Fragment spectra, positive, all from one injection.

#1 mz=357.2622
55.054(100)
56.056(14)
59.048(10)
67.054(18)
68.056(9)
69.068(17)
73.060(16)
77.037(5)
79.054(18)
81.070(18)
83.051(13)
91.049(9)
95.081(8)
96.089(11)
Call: C20H37O5+; most likely C20H36O5 as [M+H]+. No structure assigned. Confidence 0.90. Retention 2.4 min.
Peak formulas, by exact mass: m/z 81.070 C6H9+ | m/z 79.054 C6H7+ | m/z 77.037 C6H5+ | m/z 69.068 C5H9+ | m/z 67.054 C5H7+ | m/z 59.048 C3H7O+ | m/z 55.054 C4H7+

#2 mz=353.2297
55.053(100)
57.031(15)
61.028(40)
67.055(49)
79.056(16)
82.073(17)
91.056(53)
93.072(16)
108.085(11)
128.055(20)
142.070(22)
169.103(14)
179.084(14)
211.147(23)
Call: Ion formula probably C20H33O5+. Retention 2.4 min.

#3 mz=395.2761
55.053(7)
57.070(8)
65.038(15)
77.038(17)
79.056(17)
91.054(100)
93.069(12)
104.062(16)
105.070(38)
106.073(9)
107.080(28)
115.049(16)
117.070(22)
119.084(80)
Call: Ion formula probably C23H39O5+. This scan alone may not settle the call. Confidence 0.78. Retention 2.4 min.
Chance of each structure for C23H38O5 [M+H]+: Gemeprost, CCCCC(C)(C)C(O)C=CC1C(O)CC(=O)C1CCCCC=CC(=O)OC, p=26% | not listed, p=74%
Peak formulas, by exact mass: m/z 119.084 C9H11+ | m/z 117.070 C9H9+ | m/z 105.070 C8H9+ | m/z 93.069 C7H9+ | m/z 91.054 C7H7+ | m/z 77.038 C6H5+ | m/z 65.038 C5H5+ | m/z 57.070 C4H9+ | m/z 55.053 C4H7+

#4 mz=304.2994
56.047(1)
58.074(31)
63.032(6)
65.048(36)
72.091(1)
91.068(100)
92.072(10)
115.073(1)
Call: Composition C21H38N+; not identified further. Much of the strong signal is not assigned to this ion. Retention 2.5 min.

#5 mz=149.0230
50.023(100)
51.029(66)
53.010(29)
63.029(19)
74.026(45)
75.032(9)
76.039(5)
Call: Ion formula probably C8H5O3+. Much of the strong signal is not assigned to this ion. Retention 2.5 min.

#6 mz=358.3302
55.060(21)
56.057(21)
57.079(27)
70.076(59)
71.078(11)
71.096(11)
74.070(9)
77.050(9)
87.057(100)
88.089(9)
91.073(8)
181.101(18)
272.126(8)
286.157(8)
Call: Ion formula probably C21H44NO3+. This scan alone may not settle the call. Much of the strong signal is not assigned to this ion. Retention 2.5 min.

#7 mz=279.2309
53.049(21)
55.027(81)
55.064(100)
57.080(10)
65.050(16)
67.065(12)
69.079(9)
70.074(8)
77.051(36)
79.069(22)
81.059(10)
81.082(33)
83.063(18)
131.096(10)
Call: Composition C18H31O2+; not identified further. This scan alone may not settle the call. Much of the strong signal is not assigned to this ion. Retention 2.5 min.

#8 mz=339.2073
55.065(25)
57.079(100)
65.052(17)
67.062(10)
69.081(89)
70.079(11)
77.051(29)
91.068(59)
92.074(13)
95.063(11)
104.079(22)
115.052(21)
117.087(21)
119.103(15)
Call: Ion formula probably C21H27N2O2+. This scan alone may not settle the call. Much of the strong signal is not assigned to this ion. Retention 2.5 min.

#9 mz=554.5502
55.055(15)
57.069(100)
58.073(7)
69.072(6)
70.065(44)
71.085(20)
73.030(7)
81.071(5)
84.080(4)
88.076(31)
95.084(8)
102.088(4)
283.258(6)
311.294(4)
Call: Ion formula probably C35H72NO3+. Confidence 0.88. Retention 2.7 min.
Peak formulas, by exact mass: m/z 311.294 C20H39O2+ | m/z 95.084 C7H11+ | m/z 81.071 C6H9+ | m/z 71.085 C5H11+ | m/z 57.069 C4H9+ | m/z 55.055 C4H7+

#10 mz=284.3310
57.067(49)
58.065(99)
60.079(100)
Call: Likely cetrimonium, CCCCCCCCCCCCCCCC[N+](C)(C)C or a close isomer (C19H42N, [M]+). Likely class: Organonitrogen compounds. Confidence 0.89. Retention 2.7 min.
Chance of each structure for C19H42N [M]+: cetrimonium, CCCCCCCCCCCCCCCC[N+](C)(C)C, p=89% | not listed, p=11%
Peak formulas, by exact mass: m/z 60.079 C3H10N+ | m/z 58.065 C3H8N+

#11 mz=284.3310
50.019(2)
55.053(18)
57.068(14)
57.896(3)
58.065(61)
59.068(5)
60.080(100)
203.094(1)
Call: Likely cetrimonium, CCCCCCCCCCCCCCCC[N+](C)(C)C or a close isomer (C19H42N, [M]+). Likely class: Organonitrogen compounds. Confidence 0.89. Retention 2.8 min.
Chance of each structure for C19H42N [M]+: cetrimonium, CCCCCCCCCCCCCCCC[N+](C)(C)C, p=89% | not listed, p=11%
Peak formulas, by exact mass: m/z 60.080 C3H10N+ | m/z 58.065 C3H8N+ | m/z 57.068 C4H9+ | m/z 55.053 C4H7+

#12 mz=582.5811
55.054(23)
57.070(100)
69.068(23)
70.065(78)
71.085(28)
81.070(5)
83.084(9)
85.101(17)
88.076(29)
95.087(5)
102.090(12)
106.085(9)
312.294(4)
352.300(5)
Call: Candidate ion formulas, none certain: C37H76NO3+, score 0.74. Top candidate: [M+H]+ of C37H75NO3. Assuming C37H76NO3+: peaks explained: 106.085 C4H12NO2+, 102.090 C5H12NO+, 88.076 C4H10NO+, 85.101 C6H13+, 83.084 C6H11+, 81.070 C6H9+, 71.085 C5H11+, 70.065 C4H8N+, 69.068 C5H9+, 57.070 C4H9+, 55.054 C4H7+. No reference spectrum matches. Retention 2.9 min.

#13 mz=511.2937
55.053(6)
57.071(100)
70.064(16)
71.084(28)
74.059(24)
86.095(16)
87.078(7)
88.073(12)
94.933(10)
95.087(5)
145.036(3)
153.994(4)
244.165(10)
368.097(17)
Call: By mass alone: 86.095 C5H12N+, 74.059 C3H8NO+, 70.064 C4H8N+, 57.071 C4H9+, 55.053 C4H7+. Possible markers: 86.095 (leucine or isoleucine immonium), 70.064 (proline immonium). Formula: undetermined. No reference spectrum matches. Retention 2.9 min.

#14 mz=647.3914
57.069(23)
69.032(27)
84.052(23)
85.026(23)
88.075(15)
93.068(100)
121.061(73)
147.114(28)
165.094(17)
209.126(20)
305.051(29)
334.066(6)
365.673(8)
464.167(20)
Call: By mass alone: 88.075 C4H10NO+, 57.069 C4H9+. Formula: undetermined. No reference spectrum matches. Retention 3.1 min.

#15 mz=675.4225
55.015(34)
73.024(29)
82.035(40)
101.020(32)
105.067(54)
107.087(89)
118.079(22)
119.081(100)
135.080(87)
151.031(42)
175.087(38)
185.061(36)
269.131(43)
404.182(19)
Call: By mass alone: 107.087 C8H11+. Formula: undetermined. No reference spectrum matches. Retention 3.2 min.

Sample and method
Sample origin: Antarctic bacteria
Acquired on: Agilent QTOF
Study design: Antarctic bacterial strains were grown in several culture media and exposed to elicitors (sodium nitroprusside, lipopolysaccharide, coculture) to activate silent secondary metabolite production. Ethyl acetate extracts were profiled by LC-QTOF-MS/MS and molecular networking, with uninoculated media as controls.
This injection: medium: CGA
Project: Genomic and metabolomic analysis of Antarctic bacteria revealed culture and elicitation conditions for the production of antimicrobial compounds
